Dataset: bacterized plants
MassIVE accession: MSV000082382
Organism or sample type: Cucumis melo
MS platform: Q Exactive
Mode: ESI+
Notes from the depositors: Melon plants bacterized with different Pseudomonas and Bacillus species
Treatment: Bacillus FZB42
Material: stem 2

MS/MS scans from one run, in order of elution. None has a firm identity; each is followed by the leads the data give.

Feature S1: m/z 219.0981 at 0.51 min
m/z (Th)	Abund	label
84.0446	83	C4H6NO+ (C4H9NO4 lost)
90.0551	100	C3H8NO2+ (C5H7NO3 lost)
128.0708	7	C6H10NO2+ (C2H5NO3 lost)
130.0501	49	C5H8NO3+ (C3H7NO2 lost)
156.0657	57	C7H10NO3+ (CH5NO2 lost)
190.9530	4
202.0711	36	C8H12NO5+ (NH3 lost)
219.0976	19	C8H15N2O5+ (precursor)
Identity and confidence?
Likely gamma-glutamyl-beta-alanine, NC(CCC(=O)NCCC(=O)O)C(=O)O (C8H14N2O5, [M+H]+). (p = 0.77).
Chance of each structure for C8H14N2O5 [M+H]+: gamma-glutamyl-beta-alanine, NC(CCC(=O)NCCC(=O)O)C(=O)O, p=77%; CC(NC(=O)CCC(N)C(=O)O)C(=O)O, p=4%; other, p=19%

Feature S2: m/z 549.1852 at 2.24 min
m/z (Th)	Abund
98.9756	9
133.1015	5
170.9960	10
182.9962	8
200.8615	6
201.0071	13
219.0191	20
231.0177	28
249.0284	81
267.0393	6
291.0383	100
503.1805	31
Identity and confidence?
Tentative formulas, best first: C24H34KN2O10+ (score 0.46, explains 90%). Losses from the precursor: CH2O2 to 503.1805. Low-mass fragments fit 133.1015 C10H13+.

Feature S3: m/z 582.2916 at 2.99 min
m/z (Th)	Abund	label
151.0392	100	C8H7O3+
169.0497	19	C8H9O4+
207.1385	13	C13H19O2+
295.0815	4	C14H15O7+
313.0919	22	C14H17O8+
Annotation?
Ion formula probably C29H44NO11+. This ion alone may not settle the call. (p = 0.59)

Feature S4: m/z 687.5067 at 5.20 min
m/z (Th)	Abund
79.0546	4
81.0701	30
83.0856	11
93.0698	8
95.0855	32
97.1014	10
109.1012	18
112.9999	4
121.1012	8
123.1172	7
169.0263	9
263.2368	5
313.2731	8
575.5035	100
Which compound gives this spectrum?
Tentative formulas, best first: C37H72N2O7P+ (score 0.23, explains 100%). Low-mass fragments fit 123.1172 C9H15+, 121.1012 C9H13+, 109.1012 C8H13+, 97.1014 C7H13+, 95.0855 C7H11+, 93.0698 C7H9+, 83.0856 C6H11+, 81.0701 C6H9+.

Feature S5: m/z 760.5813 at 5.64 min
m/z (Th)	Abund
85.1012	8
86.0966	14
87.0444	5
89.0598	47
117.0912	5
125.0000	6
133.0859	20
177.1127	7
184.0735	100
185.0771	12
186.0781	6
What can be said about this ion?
Low-mass fragments fit 133.0859 C6H13O3+, 117.0912 C6H13O2+, 89.0598 C4H9O2+, 87.0444 C4H7O2+, 86.0966 C5H12N+, 85.1012 C6H13+. Often a marker: 133.0859 (polyethylene glycol unit), 89.0598 (polyethylene glycol unit); isomers are possible.

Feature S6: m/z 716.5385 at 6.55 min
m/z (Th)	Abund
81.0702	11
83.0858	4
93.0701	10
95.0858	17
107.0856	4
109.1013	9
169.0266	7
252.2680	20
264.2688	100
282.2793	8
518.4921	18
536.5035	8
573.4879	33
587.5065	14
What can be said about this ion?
Tentative formulas, best first: C43H75NO5P+ (score 0.38, explains 97%). Low-mass fragments fit 109.1013 C8H13+, 95.0858 C7H11+, 93.0701 C7H9+, 81.0702 C6H9+.
